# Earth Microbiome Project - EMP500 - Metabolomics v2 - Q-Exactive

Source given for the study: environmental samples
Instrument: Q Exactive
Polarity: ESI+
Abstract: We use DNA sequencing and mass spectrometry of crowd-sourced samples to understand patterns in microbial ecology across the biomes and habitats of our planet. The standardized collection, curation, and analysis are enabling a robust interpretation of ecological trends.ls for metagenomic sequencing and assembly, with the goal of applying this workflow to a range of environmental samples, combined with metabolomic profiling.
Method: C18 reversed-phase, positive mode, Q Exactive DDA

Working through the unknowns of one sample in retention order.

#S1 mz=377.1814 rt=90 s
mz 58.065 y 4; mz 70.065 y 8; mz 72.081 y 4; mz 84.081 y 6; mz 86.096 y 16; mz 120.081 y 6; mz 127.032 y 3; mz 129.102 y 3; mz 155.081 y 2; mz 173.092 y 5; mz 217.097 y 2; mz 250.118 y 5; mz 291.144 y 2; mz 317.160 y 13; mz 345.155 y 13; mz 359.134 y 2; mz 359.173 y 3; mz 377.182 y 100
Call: Ion formula probably C18H25N4O5+.
Fragment ions: 58.065 C3H8N+ | 70.065 C4H8N+ | 72.081 C4H10N+ | 84.081 C5H10N+ | 86.096 C5H12N+ | 120.081 C8H10N+ | 129.102 C6H13N2O+ | 155.081 C7H11N2O2+ | 173.092 C7H13N2O3+ | 217.097 C12H13N2O2+ | 250.118 C12H16N3O3+ | 291.144 C14H19N4O3+ (loss of C4H6O2) | 317.160 C16H21N4O3+ (loss of C2H4O2) | 345.155 C17H21N4O4+ (loss of CH4O) | 377.182 C18H25N4O5+ precursor

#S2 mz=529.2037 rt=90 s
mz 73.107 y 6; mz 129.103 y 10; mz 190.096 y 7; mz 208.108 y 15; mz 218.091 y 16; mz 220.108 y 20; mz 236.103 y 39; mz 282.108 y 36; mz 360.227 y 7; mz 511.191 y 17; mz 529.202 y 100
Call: No confident formula. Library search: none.

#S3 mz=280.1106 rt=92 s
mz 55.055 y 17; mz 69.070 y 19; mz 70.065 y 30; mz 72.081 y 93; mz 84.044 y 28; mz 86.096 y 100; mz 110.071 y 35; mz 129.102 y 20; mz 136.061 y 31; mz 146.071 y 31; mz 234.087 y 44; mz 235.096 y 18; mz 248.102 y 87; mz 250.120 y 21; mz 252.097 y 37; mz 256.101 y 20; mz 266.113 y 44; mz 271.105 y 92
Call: Low-mass fragments fit 146.071 C8H8N3+, 136.061 C5H6N5+, 129.102 C6H13N2O+, 110.071 C5H8N3+, 86.096 C5H12N+, 84.044 C4H6NO+, 72.081 C4H10N+, 70.065 C4H8N+, 69.070 C5H9+. No confident formula. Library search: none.

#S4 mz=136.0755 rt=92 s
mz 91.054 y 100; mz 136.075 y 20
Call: The ion is C8H10NO+. A better scan would help confirm this.
Fragment ions: 91.054 C7H7+ (loss of CH3NO) | 136.075 C8H10NO+ precursor

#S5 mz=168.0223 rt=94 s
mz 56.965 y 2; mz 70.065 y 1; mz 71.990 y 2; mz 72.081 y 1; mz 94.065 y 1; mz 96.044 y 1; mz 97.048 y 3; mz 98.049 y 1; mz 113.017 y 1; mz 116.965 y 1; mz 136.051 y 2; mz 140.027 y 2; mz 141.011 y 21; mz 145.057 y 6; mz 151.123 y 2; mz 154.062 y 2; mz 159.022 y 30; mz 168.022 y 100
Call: Precursor loses HCN to 141.011. No confident formula. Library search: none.

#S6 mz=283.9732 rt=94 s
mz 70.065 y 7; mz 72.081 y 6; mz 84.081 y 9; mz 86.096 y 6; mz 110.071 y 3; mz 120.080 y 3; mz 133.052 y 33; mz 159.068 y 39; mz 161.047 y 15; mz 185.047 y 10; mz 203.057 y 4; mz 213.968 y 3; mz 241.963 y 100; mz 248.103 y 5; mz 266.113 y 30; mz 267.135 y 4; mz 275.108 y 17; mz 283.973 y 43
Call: Precursor loses C2H2O to 241.963. Low-mass fragments fit 72.081 C4H10N+, 70.065 C4H8N+. Ranked ion formulas (unconfirmed): C11H11BrNOS+ (49% of fragment height). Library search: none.

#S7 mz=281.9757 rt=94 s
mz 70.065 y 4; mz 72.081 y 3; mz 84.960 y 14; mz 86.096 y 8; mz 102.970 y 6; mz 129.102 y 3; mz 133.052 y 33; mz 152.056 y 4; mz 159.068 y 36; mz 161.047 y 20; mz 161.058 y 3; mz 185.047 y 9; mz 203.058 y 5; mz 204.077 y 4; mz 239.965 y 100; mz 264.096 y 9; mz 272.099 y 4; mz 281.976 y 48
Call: Ion formula probably C11H9BrNO3+.
Fragment ions: 133.052 C8H7NO+• | 159.068 C10H9NO+• | 161.047 C9H7NO2+• | 239.965 C9H7BrNO2+ (loss of C2H2O) | 281.976 C11H9BrNO3+ precursor

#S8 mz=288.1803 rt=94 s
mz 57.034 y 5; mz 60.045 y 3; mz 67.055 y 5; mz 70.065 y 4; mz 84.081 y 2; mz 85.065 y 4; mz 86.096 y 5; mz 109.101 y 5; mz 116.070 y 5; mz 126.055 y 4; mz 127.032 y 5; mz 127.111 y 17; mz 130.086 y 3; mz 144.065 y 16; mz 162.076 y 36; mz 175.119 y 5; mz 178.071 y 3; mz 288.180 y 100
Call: Tentatively Asp-C10:0, CCCCCCCCCC(=O)NC(CC(=O)O)C(=O)O or a related isomer (C14H25NO5, [M+H]+). Likely class: Carboxylic acids and derivatives.
Fragment ions: 57.034 C3H5O+ | 60.045 C2H6NO+ | 67.055 C5H7+ | 70.065 C4H8N+ | 84.081 C5H10N+ | 85.065 C5H9O+ | 86.096 C5H12N+ | 109.101 C8H13+ | 116.070 C5H10NO2+ | 126.055 C6H8NO2+ | 127.111 C8H15O+ | 130.086 C6H12NO2+ | 144.065 C6H10NO3+ | 162.076 C6H12NO4+ | 178.071 C6H12NO5+ | 288.180 C14H26NO5+ precursor

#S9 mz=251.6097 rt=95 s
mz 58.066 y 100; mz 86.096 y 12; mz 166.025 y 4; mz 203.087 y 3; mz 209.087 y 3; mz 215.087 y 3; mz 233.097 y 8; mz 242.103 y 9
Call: No confident formula. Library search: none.

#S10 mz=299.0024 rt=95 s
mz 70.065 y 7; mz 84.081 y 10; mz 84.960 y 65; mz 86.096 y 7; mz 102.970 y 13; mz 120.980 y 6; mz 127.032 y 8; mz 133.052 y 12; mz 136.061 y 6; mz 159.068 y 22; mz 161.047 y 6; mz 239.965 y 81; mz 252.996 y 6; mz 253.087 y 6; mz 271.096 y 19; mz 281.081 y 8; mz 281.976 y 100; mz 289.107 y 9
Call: Ion formula probably C11H12BrN2O3+.
Fragment ions: 70.065 C4H8N+ | 84.081 C5H10N+ | 133.052 C8H7NO+• | 159.068 C10H9NO+• | 239.965 C9H7BrNO2+ (loss of C2H5NO) | 252.996 C10H10BrN2O+ (loss of CH2O2) | 281.976 C11H9BrNO3+ (loss of NH3)

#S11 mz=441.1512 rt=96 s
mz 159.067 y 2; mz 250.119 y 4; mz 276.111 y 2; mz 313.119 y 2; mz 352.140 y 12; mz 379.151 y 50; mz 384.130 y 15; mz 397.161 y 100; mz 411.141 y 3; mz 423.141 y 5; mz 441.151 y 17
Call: Precursor loses CO2 to 397.161. No confident formula. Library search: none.

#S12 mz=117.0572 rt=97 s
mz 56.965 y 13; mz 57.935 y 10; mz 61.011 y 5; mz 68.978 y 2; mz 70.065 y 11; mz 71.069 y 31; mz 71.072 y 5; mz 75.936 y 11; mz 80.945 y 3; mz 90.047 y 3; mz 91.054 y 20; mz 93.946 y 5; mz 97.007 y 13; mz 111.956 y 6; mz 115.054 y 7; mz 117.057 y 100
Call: No confident formula. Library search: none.

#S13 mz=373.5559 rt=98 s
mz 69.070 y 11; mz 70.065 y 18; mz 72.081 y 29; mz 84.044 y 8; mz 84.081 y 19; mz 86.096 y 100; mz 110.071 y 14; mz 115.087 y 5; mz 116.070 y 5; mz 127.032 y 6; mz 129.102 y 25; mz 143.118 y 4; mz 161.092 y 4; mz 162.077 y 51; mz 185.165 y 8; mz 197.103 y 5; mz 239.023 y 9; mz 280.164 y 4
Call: Low-mass fragments fit 162.077 C7H8N5+, 129.102 C6H13N2O+, 110.071 C5H8N3+, 86.096 C5H12N+, 84.081 C5H10N+, 84.044 C4H6NO+, 72.081 C4H10N+, 70.065 C4H8N+, 69.070 C5H9+. No confident formula. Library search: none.

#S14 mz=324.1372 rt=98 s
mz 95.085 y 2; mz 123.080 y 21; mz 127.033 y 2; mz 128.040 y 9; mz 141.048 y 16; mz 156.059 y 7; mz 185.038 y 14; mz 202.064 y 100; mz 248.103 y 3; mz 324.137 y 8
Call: Ranked ion formulas (unconfirmed): C15H22N3O3S+ (95% of fragment height). Top candidate: [M+H]+ of C15H21N3O3S. Under C15H22N3O3S+: peaks explained: 202.064 C7H12N3O2S+, 185.038 C7H9N2O2S+, 156.059 C6H10N3S+, 141.048 C6H9N2S+, 123.080 C8H11O+. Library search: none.

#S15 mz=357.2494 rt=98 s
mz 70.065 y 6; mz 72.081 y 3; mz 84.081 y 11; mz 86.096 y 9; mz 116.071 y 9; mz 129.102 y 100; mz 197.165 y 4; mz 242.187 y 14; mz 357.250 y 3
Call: Tentatively Lys-Leu-Pro, CC(C)CC(NC(=O)C(N)CCCCN)C(=O)N1CCCC1C(=O)O or a related isomer (C17H32N4O4, [M+H]+). Likely class: Carboxylic acids and derivatives.
Ranked candidates for C17H32N4O4 [M+H]+: 14% Lys-Leu-Pro, CC(C)CC(NC(=O)C(N)CCCCN)C(=O)N1CCCC1C(=O)O | 14% Lys-Ile-Pro, CCC(C)C(NC(=O)C(N)CCCCN)C(=O)N1CCCC1C(=O)O | 72% not listed
Fragment ions: 70.065 C4H8N+ | 84.081 C5H10N+ | 86.096 C5H12N+ | 116.071 C5H10NO2+ | 129.102 C6H13N2O+ | 242.187 C12H24N3O2+ | 357.250 C17H33N4O4+ precursor

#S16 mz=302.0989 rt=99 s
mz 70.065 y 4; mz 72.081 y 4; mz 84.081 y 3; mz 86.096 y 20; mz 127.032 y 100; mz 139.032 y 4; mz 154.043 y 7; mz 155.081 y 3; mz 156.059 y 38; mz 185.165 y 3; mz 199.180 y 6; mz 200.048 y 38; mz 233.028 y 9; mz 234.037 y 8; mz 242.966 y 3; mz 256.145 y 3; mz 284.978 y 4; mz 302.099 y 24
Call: Low-mass fragments fit 86.096 C5H12N+. Ranked ion formulas (unconfirmed): C12H20N3O2S2+ (84% of fragment height). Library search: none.

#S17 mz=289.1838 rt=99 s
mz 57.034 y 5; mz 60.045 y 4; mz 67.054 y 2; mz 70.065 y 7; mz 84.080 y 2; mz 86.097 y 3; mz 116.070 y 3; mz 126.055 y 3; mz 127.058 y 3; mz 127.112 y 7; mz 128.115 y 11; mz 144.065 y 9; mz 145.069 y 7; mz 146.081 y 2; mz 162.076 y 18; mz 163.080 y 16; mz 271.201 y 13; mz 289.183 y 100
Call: Tentatively Asp-C10:0, CCCCCCCCCC(=O)NC(CC(=O)O)C(=O)O or a related isomer (C14H25NO5, [M+H]+). The selected precursor is its M+1 isotope peak.

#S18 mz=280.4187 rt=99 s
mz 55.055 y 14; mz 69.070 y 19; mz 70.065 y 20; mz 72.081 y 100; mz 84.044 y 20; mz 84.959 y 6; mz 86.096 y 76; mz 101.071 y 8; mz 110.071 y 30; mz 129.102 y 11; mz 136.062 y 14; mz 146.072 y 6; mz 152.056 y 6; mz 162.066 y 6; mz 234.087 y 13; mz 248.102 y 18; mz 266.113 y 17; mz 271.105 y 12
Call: Low-mass fragments fit 72.081 C4H10N+, 70.065 C4H8N+, 69.070 C5H9+, 55.055 C4H7+. No confident formula. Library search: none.

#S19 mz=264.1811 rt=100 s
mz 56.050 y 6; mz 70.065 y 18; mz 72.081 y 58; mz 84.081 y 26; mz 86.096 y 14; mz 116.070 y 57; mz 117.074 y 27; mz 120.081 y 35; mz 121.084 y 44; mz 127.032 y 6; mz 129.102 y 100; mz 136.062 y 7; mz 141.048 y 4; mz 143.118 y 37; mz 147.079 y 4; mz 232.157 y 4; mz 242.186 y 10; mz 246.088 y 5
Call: Low-mass fragments fit 143.118 C7H15N2O+, 136.062 C5H6N5+, 129.102 C6H13N2O+, 116.070 C5H10NO2+, 86.096 C5H12N+, 84.081 C5H10N+, 72.081 C4H10N+, 70.065 C4H8N+. No confident formula. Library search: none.

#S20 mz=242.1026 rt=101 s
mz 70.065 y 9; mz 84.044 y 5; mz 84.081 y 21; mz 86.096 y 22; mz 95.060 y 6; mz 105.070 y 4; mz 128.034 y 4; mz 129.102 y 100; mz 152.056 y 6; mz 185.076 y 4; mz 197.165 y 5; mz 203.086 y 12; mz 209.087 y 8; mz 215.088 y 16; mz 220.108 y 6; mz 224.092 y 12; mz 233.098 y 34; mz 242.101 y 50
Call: Precursor loses H2O to 224.092. Low-mass fragments fit 95.060 C5H7N2+, 86.096 C5H12N+, 84.081 C5H10N+, 70.065 C4H8N+. No confident formula. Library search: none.

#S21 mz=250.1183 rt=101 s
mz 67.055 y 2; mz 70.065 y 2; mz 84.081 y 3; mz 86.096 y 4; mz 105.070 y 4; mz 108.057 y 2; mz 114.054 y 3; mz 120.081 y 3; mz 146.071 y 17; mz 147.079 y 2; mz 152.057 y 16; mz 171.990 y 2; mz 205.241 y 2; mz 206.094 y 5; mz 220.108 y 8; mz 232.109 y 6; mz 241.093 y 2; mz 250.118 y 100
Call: Ion formula probably C12H16N3O3+.
Fragment ions: 67.055 C5H7+ | 70.065 C4H8N+ | 84.081 C5H10N+ | 86.096 C5H12N+ | 105.070 C8H9+ | 114.054 C5H8NO2+ | 120.081 C8H10N+ | 146.071 C8H8N3+ | 147.079 C8H9N3+• | 220.108 C11H14N3O2+ (loss of CH2O) | 250.118 C12H16N3O3+ precursor

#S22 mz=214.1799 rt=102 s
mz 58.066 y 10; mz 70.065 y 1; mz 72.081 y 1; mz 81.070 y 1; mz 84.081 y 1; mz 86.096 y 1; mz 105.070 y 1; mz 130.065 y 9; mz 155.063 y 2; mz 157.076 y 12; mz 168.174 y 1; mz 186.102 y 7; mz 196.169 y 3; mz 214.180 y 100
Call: Ion formula probably C12H24NO2+.

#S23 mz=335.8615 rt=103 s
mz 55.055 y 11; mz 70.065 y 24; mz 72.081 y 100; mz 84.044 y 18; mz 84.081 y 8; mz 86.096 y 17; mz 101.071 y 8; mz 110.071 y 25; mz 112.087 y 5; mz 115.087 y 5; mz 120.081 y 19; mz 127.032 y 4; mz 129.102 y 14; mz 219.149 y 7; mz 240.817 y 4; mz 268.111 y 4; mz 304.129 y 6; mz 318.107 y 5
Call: Low-mass fragments fit 129.102 C6H13N2O+, 120.081 C8H10N+, 115.087 C5H11N2O+, 110.071 C5H8N3+, 101.071 C4H9N2O+, 86.096 C5H12N+, 84.081 C5H10N+, 84.044 C4H6NO+, 72.081 C4H10N+, 70.065 C4H8N+, 55.055 C4H7+. No confident formula. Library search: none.

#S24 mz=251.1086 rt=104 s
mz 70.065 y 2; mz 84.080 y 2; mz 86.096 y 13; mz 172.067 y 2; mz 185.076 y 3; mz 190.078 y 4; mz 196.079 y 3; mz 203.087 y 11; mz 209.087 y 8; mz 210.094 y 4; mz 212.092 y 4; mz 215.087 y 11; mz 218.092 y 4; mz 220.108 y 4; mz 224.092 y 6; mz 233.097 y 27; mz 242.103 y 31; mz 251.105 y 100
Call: Precursor loses H2O to 233.097, 2 H2O to 215.087. No confident formula. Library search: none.

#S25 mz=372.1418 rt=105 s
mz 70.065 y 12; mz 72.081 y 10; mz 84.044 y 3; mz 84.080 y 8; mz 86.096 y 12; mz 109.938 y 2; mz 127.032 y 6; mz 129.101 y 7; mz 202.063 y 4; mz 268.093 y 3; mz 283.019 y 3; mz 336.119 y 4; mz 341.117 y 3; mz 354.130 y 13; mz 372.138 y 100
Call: Precursor loses H2O to 354.130. Low-mass fragments fit 86.096 C5H12N+, 84.080 C5H10N+, 84.044 C4H6NO+, 72.081 C4H10N+, 70.065 C4H8N+. Ranked ion formulas (unconfirmed): C13H27NO9P+ (59% of fragment height); C18H23NNaO6+ (59% of fragment height). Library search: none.
